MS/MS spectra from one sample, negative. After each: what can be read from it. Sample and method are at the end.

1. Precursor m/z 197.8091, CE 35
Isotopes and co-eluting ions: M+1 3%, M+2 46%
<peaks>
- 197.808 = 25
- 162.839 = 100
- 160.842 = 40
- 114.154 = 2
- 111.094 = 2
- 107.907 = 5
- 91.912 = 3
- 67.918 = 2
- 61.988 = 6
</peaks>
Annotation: Reads as inorganic or metal-containing ion. This scan alone may not settle the call. Confidence 0.78. Observed at 291 s.

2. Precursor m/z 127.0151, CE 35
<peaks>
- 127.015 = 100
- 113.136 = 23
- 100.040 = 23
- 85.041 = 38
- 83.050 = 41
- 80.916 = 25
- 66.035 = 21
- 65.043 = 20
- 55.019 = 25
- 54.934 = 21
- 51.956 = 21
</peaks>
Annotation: Ion formula probably C4H3N2O3-. The spectrum may be mixed. Observed at 292 s.

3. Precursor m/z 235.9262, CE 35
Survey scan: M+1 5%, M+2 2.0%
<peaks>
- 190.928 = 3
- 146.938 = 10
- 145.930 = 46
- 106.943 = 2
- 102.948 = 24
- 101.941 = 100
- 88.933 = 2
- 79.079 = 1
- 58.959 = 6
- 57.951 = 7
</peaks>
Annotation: Reads as inorganic or metal-containing ion. Confidence 0.80. Observed at 293 s.

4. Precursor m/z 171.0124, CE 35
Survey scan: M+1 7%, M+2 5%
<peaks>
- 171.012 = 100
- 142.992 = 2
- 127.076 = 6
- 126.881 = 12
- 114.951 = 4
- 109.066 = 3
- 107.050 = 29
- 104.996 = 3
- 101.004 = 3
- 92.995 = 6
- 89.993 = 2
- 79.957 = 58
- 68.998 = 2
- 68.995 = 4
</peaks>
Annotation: Tentatively p-Toluenesulfonic acid, Cc1ccc(S(=O)(=O)O)cc1 (C7H8O3S, [M-H]-). Likely class: Benzene and substituted derivatives. Confidence 0.69. Observed at 293 s.
Chance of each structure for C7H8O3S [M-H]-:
0.69 p-Toluenesulfonic acid, Cc1ccc(S(=O)(=O)O)cc1
0.16 2-Methylbenzenesulfonic acid, Cc1ccccc1S(=O)(=O)O
0.06 3-methylbenzenesulfonic acid, Cc1cccc(S(=O)(=O)O)c1
0.09 something else
Peak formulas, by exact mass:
171.012 = precursor
107.050 = C7H7O- (O2S lost)

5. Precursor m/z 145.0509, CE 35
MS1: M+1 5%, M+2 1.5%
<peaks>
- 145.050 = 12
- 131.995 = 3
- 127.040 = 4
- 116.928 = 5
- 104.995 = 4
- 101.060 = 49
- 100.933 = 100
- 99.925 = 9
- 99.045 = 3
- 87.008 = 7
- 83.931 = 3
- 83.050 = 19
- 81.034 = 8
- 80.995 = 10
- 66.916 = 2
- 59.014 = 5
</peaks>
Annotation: Composition C6H9O4-; not identified further. Some main peaks are unassigned, so the spectrum may be mixed. Observed at 294 s.

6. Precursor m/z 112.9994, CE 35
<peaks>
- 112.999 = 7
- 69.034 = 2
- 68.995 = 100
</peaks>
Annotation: Composition C3HN2O3-; not identified further. Some main peaks are unassigned, so the spectrum may be mixed. The spectrum may be mixed. Observed at 295 s.

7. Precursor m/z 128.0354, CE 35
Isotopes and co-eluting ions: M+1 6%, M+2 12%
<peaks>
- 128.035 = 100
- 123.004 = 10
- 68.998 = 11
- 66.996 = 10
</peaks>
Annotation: Composition C5H6NO3-; not identified further. Observed at 298 s.

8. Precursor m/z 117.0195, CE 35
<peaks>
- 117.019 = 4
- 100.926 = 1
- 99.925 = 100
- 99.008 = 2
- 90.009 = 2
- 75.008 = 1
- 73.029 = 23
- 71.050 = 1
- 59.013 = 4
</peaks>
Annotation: Likely formula C4H6O4 ([M-H]-, ion C4H5O4-). The spectrum may be mixed. Observed at 300 s.

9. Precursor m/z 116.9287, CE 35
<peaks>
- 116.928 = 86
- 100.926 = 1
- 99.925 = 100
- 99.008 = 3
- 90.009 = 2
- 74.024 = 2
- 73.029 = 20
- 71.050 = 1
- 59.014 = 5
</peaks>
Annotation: Reads as inorganic or metal-containing ion. This scan alone may not settle the call. Confidence 0.78. Observed at 301 s.

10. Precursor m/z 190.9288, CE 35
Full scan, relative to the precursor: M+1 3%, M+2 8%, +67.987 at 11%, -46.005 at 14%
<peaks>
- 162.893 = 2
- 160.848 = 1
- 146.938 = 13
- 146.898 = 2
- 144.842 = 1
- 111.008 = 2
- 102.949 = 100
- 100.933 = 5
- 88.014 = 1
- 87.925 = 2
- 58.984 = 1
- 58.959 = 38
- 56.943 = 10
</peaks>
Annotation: Reads as inorganic or metal-containing ion. Confidence 0.80. Observed at 306 s.

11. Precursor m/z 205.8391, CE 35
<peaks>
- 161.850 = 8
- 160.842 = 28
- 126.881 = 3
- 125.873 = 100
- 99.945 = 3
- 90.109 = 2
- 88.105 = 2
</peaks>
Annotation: Reads as inorganic or metal-containing ion. Confidence 0.80. Observed at 306 s.

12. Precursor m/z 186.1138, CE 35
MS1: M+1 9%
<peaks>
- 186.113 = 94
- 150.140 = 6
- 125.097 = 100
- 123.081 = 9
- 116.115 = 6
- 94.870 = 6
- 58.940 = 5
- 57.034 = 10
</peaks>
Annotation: Likely formula C9H17NO3 ([M-H]-, ion C9H16NO3-). Confidence 0.77. Observed at 313 s.
Chance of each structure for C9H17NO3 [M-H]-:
0.17 2-Amino-8-oxononanoic acid, CC(=O)CCCCCC(N)C(=O)O
0.06 9-amino-9-oxononanoic acid, NC(=O)CCCCCCCC(=O)O
0.04 3-aminooxy-3-cyclohexylpropanoic acid, NOC(CC(=O)O)C1CCCCC1
0.73 something else
Peak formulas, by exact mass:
186.113 = precursor
125.097 = C8H13O- (CH3NO2 lost)
123.081 = C8H11O- (CH5NO2 lost)
57.034 = C3H5O-

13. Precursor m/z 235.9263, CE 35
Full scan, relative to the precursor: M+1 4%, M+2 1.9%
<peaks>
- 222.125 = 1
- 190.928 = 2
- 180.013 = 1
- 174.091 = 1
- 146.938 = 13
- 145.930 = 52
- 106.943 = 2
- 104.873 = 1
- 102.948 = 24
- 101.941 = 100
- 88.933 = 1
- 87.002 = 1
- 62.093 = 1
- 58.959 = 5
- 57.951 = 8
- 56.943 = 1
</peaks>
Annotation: Reads as inorganic or metal-containing ion. Confidence 0.80. Observed at 314 s.

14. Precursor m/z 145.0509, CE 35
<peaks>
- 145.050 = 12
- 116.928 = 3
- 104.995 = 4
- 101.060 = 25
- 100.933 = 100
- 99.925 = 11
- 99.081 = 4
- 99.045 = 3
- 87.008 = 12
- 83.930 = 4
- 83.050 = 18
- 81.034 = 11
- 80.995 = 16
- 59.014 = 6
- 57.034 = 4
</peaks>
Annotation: Composition C6H9O4-; not identified further. Some main peaks are unassigned, so the spectrum may be mixed. The spectrum may be mixed. Observed at 315 s.

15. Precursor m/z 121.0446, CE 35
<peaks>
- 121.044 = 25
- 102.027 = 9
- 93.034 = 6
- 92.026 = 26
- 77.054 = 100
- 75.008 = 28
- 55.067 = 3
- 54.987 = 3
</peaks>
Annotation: Precursor loses CO2 to 77.054. The spectrum may be mixed. Observed at 319 s.

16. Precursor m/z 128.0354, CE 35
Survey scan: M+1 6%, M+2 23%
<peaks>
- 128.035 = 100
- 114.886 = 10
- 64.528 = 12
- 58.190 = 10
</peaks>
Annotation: Composition C5H6NO3-; not identified further. This scan alone may not settle the call. Observed at 325 s.

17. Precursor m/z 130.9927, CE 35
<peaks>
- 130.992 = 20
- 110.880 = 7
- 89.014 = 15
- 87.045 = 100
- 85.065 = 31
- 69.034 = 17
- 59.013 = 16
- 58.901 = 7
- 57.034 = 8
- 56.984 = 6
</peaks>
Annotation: Not annotated. The spectrum may be mixed. Observed at 325 s.

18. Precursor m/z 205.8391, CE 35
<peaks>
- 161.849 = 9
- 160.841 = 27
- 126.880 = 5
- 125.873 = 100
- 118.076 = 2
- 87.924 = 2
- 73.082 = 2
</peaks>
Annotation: Reads as inorganic or metal-containing ion. Confidence 0.80. Observed at 327 s.

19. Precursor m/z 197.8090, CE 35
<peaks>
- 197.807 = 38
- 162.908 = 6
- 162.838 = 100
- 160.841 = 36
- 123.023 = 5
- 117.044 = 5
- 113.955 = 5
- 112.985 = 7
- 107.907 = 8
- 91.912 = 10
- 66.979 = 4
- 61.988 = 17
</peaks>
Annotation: Reads as inorganic or metal-containing ion. This scan alone may not settle the call. Confidence 0.78. Observed at 328 s.

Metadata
Sample origin: Homo sapiens
Mass spectrometer: Thermo Orbitrap Fusion Lumos Tribrid
Clinical group: leukemia
Material: pre-infusion CD19 CAR-T cells
Method: reversed-phase negative mode
Run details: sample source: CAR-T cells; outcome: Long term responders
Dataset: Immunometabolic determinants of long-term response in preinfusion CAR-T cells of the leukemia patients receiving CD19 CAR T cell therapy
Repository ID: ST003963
